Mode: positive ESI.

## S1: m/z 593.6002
593.5991 -> 0.371 "C38H77N2O2+ (precursor)";
355.0638 -> 0.050;
329.3430 -> 0.047;
328.3469 -> 0.058;
327.3356 -> 0.333;
312.3165 -> 0.058;
311.3144 -> 0.204;
310.3123 -> 1.000 "C20H40NO+";
310.2714 -> 0.050;
309.3292 -> 0.245;
300.0641 -> 0.100;
299.3177 -> 0.044;
299.0674 -> 0.080;
282.2814 -> 0.081 "C18H36NO+";
225.0512 -> 0.042;
223.0628 -> 0.048;
216.1342 -> 0.041;
207.0408 -> 0.058
Identity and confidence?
[M+H]+ of C38H76N2O2; a weak lead is CCCCCCCCCCCCCCCCCC(=O)NCCNC(=O)CCCCCCCCCCCCCCCCC or something close to it. A better scan would help confirm this. Retention time: 9.1 min.
Chance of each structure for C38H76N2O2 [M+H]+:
CCCCCCCCCCCCCCCCCC(=O)NCCNC(=O)CCCCCCCCCCCCCCCCC: 58%
CC(C)CCCCCCCCCCCCCCC(=O)NCCNC(=O)CCCCCCCCCCCCCCC(C)C: 4%
not listed: 38%

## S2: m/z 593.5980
593.6000 -> 0.479 "C38H77N2O2+ (precursor)";
355.0727 -> 0.069;
328.3405 -> 0.097;
327.3376 -> 0.373 "C20H43N2O+";
311.3127 -> 0.145;
310.3120 -> 1.000 "C20H40NO+";
309.3278 -> 0.291 "C20H41N2+";
300.0681 -> 0.054;
299.0707 -> 0.051;
215.8950 -> 0.041
What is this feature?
[M+H]+ of C38H76N2O2; a weak lead is CCCCCCCCCCCCCCCCCC(=O)NCCNC(=O)CCCCCCCCCCCCCCCCC or something close to it. A better scan would help confirm this. Retention time: 9.1 min.
Chance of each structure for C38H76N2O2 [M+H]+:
CCCCCCCCCCCCCCCCCC(=O)NCCNC(=O)CCCCCCCCCCCCCCCCC: 57%
CC(C)CCCCCCCCCCCCCCC(=O)NCCNC(=O)CCCCCCCCCCCCCCC(C)C: 4%
not listed: 39%

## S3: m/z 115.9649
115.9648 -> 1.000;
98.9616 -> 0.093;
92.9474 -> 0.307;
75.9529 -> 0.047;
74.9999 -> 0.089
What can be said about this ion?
Likely inorganic or metal-containing ion. Retention time: 9.1 min.

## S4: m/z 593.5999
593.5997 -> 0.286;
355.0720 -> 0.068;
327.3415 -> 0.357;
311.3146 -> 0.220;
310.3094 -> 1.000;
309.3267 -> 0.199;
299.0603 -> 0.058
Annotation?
Best ion formula, uncertain: C38H77N2O2+. A better scan would help confirm this. Retention time: 9.1 min.

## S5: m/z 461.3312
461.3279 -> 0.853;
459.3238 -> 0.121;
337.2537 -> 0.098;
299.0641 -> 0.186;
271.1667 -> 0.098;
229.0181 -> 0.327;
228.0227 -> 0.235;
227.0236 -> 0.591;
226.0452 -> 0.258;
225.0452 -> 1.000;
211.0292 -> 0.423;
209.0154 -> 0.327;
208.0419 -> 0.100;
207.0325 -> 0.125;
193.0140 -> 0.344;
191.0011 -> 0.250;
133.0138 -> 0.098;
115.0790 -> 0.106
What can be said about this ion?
No formula scored well. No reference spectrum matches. Retention time: 9.1 min.

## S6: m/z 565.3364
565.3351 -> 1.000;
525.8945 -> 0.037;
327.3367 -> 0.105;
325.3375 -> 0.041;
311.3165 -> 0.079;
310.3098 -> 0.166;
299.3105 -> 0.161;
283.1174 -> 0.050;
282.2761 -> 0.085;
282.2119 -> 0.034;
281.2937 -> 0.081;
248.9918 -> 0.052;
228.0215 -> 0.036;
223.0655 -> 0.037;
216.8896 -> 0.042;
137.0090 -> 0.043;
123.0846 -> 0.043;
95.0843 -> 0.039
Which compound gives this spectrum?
No formula scored well. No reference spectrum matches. Retention time: 9.2 min.

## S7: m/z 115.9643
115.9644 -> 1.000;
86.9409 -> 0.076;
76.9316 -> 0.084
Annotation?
Likely inorganic or metal-containing ion. A better scan would help confirm this. Retention time: 9.2 min.

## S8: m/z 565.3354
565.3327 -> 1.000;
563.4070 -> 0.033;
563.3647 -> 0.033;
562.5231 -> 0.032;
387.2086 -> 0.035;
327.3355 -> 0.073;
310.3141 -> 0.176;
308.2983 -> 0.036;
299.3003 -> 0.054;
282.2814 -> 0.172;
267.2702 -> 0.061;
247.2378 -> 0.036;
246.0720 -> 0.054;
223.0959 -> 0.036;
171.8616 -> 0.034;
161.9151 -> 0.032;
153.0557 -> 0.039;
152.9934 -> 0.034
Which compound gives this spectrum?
Fragments with one fitting formula: 153.0557 C8H9O3+. No formula scored well. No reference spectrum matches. Retention time: 9.2 min.

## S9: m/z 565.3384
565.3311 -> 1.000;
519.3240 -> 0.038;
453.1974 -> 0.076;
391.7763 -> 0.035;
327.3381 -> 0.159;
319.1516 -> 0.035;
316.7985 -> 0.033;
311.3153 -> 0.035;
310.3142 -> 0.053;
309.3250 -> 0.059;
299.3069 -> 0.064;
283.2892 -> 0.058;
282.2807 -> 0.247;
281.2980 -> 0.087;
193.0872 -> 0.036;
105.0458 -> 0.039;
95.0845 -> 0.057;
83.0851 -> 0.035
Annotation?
Fragments with one fitting formula: 83.0851 C6H11+. No formula scored well. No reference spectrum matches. Retention time: 9.2 min.

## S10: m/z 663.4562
663.4532 -> 0.635 "C42H64O4P+ (precursor)";
661.4348 -> 0.101;
609.3980 -> 0.084;
608.4016 -> 0.730 "C38H57O4P+•";
607.3994 -> 1.000;
552.3428 -> 0.191;
551.3275 -> 0.376 "C34H48O4P+";
495.2654 -> 0.740 "C30H40O4P+";
440.2045 -> 0.242;
439.2064 -> 0.659 "C26H32O4P+";
384.1444 -> 0.120;
383.1392 -> 0.414;
383.0742 -> 0.137;
327.0783 -> 0.814 "C18H16O4P+";
251.0466 -> 0.118 "C12H12O4P+";
181.0867 -> 0.088;
164.9515 -> 0.088;
131.0697 -> 0.097
Annotation?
Likely Tris(2,4-di-tert-butylphenyl)phosphate, CC(C)(C)c1ccc(OP(=O)(Oc2ccc(C(C)(C)C)cc2C(C)(C)C)Oc2ccc(C(C)(C)C)cc2C(C)(C)C)c(C(C)(C)C)c1 (C42H63O4P, [M+H]+). Class: Organic phosphoric acids and derivatives. Retention time: 9.2 min.
Chance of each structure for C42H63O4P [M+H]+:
Tris(2,4-di-tert-butylphenyl)phosphate, CC(C)(C)c1ccc(OP(=O)(Oc2ccc(C(C)(C)C)cc2C(C)(C)C)Oc2ccc(C(C)(C)C)cc2C(C)(C)C)c(C(C)(C)C)c1: 77%
not listed: 23%

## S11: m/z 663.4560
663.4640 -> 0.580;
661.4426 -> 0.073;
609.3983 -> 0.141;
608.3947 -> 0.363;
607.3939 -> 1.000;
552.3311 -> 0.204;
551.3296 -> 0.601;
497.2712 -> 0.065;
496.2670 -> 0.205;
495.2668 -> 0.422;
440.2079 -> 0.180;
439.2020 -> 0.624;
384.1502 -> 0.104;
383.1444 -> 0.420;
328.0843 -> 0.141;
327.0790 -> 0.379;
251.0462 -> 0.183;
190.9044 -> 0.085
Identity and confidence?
Losses from the precursor: C4H8 to 607.3939. No formula scored well. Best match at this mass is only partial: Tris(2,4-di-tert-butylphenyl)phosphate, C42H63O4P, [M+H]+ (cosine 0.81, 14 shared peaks). Retention time: 9.2 min.

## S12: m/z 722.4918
685.4405 -> 0.346;
664.4697 -> 0.393;
663.4589 -> 1.000 "C42H64O4P+ (loss of C2H5NO)";
607.3934 -> 0.237 "C38H56O4P+";
551.5102 -> 0.228 "C38H65NO+•";
496.2675 -> 0.401;
495.2683 -> 0.730 "C30H40O4P+";
440.2084 -> 0.248;
439.2058 -> 0.498 "C26H32O4P+";
384.1472 -> 0.100;
383.1422 -> 0.458;
365.2468 -> 0.077;
328.0809 -> 0.158;
327.0790 -> 0.700 "C18H16O4P+";
251.0474 -> 0.175 "C12H12O4P+";
221.1125 -> 0.077;
175.0096 -> 0.076;
97.0650 -> 0.100 "C6H9O+"
What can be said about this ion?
Best ion formula, uncertain: C44H69NO5P+. Retention time: 9.3 min.

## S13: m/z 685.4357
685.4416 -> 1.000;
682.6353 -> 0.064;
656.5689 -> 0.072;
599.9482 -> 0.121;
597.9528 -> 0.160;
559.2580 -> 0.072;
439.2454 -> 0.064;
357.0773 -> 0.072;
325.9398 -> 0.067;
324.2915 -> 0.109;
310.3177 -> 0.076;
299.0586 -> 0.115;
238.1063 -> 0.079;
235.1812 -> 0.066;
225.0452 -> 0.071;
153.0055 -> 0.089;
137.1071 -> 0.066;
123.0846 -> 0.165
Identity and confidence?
The ion is C42H63NaO4P+. Another ion of the same compound would help confirm this. Retention time: 9.3 min.

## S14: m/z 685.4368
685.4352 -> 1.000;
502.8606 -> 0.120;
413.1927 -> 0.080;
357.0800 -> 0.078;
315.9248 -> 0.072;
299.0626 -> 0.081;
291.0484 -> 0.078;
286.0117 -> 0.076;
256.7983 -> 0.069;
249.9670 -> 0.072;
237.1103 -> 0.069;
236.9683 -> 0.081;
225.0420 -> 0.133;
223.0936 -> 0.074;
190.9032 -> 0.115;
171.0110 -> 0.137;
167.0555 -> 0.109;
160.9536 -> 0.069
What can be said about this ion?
The ion is C42H63NaO4P+. Another ion of the same compound would help confirm this. Retention time: 9.3 min.

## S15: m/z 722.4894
686.4468 -> 0.079;
685.4423 -> 0.143;
665.4570 -> 0.125;
664.4579 -> 0.193;
663.4548 -> 1.000 "C42H64O4P+ (loss of C2H5NO)";
608.3955 -> 0.196;
607.3936 -> 0.211 "C38H56O4P+";
551.5045 -> 0.207;
551.3405 -> 0.132;
497.2715 -> 0.064;
496.2693 -> 0.222;
495.2666 -> 0.486 "C30H40O4P+";
440.2075 -> 0.090;
439.2025 -> 0.510 "C26H32O4P+";
384.1541 -> 0.149;
383.1447 -> 0.237;
327.0771 -> 0.375 "C18H16O4P+";
123.0449 -> 0.086 "C7H7O2+"
What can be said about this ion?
Best ion formula, uncertain: C44H69NO5P+. Retention time: 9.3 min.

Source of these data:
Mass spectrometer: maXis
Run type: blank
Data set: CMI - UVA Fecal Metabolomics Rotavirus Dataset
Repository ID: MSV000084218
